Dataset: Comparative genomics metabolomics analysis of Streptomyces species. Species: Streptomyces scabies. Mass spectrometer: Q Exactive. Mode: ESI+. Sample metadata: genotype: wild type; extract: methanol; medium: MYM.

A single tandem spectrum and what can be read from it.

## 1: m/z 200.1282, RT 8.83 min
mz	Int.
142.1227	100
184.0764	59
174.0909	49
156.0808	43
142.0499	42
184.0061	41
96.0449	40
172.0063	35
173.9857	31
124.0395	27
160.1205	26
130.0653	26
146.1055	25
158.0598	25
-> Fragments with one fitting formula: 142.1227 C8H16NO+, 142.0499 C6H8NO3+, 96.0449 C5H6NO+.
